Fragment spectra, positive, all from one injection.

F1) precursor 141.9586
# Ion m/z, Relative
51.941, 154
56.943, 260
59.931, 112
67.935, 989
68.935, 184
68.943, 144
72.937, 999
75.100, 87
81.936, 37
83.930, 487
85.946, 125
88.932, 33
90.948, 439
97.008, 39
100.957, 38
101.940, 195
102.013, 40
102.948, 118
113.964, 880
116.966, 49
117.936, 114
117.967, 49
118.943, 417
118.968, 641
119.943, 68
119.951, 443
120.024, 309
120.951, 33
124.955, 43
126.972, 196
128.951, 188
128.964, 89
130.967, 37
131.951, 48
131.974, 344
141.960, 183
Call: Likely inorganic or metal-containing ion. Retention 0.0 min.

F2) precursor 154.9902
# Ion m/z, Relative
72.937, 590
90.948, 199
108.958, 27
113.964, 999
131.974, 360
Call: Likely inorganic or metal-containing ion. Retention 0.1 min.

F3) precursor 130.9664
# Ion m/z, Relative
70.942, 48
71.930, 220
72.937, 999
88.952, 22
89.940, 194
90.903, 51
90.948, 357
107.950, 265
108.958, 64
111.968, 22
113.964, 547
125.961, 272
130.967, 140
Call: Likely inorganic or metal-containing ion. Retention 0.1 min.

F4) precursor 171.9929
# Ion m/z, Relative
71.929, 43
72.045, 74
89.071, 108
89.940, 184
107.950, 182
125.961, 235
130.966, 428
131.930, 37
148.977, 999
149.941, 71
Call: Likely inorganic or metal-containing ion. Retention 0.1 min.

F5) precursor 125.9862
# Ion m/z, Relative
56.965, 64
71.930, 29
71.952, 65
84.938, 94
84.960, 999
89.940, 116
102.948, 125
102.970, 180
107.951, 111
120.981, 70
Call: Likely inorganic or metal-containing ion. Retention 0.1 min.

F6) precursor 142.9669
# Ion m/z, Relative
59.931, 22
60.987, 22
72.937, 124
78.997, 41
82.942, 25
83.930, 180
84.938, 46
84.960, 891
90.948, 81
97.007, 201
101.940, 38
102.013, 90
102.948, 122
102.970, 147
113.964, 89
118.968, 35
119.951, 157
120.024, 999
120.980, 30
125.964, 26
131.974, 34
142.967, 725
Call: Likely inorganic or metal-containing ion. Retention 0.1 min.

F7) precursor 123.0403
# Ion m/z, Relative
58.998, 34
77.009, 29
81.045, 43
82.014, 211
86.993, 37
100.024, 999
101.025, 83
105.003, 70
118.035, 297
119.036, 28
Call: Likely magnesium adduct ion: MgC4H7N2O+. Retention 0.2 min.

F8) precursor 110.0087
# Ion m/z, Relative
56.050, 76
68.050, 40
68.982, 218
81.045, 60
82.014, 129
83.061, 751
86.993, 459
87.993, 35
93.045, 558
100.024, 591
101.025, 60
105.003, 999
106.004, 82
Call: Likely magnesium adduct ion: MgC3H4NO2+. Retention 0.2 min.

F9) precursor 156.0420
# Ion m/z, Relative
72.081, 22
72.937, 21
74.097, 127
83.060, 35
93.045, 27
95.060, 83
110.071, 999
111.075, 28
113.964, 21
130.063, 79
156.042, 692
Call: Likely inorganic or metal-containing ion. A better scan would help confirm this. Retention 0.2 min.

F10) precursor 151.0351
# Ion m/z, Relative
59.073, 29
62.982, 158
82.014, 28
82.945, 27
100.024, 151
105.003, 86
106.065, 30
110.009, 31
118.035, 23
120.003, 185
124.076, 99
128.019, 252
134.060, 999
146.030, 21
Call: Likely magnesium adduct ion: MgC5H7N2O2+. Retention 0.2 min.

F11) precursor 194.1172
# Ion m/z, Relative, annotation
58.066, 219, C3H8N+ (C8H8O2 lost)
60.081, 47, C3H10N+ (C8H6O2 lost)
62.982, 46, 
65.938, 30, 
69.034, 40, C4H5O+ (C7H11NO lost)
84.081, 83, C5H10N+ (C6H6O2 lost)
104.993, 48, 
107.049, 40, C7H7O+ (C4H9NO lost)
124.087, 53, 
124.932, 41, 
129.103, 51, 
135.044, 653, C8H7O2+ (C3H9N lost)
135.092, 41, 
154.891, 40, 
176.018, 38, 
177.004, 45, 
194.118, 999, C11H16NO2+ precursor
Call: Tentatively (4-carboxyphenyl)methyl-trimethylazanium, C[N+](C)(C)Cc1ccc(C(=O)O)cc1 (C11H16NO2, [M]+). Retention 0.2 min.
Structure candidates for C11H16NO2 [M]+, most likely first: (4-carboxyphenyl)methyl-trimethylazanium, C[N+](C)(C)Cc1ccc(C(=O)O)cc1: 54%; (3-carboxyphenyl)methyl-trimethylazanium, C[N+](C)(C)Cc1cccc(C(=O)O)c1: 6%; something else: 40%

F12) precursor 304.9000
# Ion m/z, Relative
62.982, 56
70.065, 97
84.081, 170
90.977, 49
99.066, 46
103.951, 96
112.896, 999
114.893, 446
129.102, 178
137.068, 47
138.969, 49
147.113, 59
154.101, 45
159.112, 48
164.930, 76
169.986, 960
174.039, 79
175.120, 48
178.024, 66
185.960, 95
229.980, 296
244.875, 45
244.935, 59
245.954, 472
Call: Likely inorganic or metal-containing ion. Retention 0.3 min.

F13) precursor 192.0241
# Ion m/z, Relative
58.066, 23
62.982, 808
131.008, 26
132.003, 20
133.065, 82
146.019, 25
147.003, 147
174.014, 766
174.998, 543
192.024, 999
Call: Neutral losses: NH3 to 174.998, H2O to 174.014, CH3NO to 147.003, C5H7NO3 to 62.982. Retention 0.3 min.

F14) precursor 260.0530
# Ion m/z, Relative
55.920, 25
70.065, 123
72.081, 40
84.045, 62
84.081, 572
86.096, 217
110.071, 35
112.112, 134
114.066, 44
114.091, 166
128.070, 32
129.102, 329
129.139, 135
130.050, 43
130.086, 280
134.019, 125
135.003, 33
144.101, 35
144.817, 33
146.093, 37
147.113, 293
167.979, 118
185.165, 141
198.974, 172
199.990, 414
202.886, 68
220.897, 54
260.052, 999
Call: Ion formula probably C11H11NNaO5+. This ion alone may not settle the call. Much of the strong signal is not assigned to this ion. Retention 0.3 min.

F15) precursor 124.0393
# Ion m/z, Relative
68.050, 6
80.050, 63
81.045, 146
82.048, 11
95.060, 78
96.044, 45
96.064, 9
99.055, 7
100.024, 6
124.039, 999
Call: Likely formula C6H5NO2 ([M+H]+, ion C6H6NO2+). Retention 0.3 min.

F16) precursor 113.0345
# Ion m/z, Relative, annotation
68.050, 17, 
70.029, 379, C3H4NO+ (HNCO lost)
70.065, 154, 
72.081, 8, 
72.937, 162, 
84.081, 12, 
86.060, 8, 
86.071, 15, 
90.948, 54, 
95.024, 44, C4H3N2O+ (H2O lost)
95.060, 170, 
96.008, 218, C4H2NO2+ (NH3 lost)
108.958, 9, 
113.034, 999, C4H5N2O2+ precursor
Call: Likely Uracil, O=c1cc[nH]c(=O)[nH]1 (C4H4N2O2, [M+H]+). Class: Diazines. Retention 0.3 min.
Structure candidates for C4H4N2O2 [M+H]+, most likely first: Uracil, O=c1cc[nH]c(=O)[nH]1: 79%; something else: 21%

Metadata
Organism: Rattus
Acquired on: Q Exactive
Preparation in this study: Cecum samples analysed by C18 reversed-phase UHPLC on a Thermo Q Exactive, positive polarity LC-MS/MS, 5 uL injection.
Material: cecum
Method: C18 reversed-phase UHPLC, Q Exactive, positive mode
Title: SEED - Rat Cecum
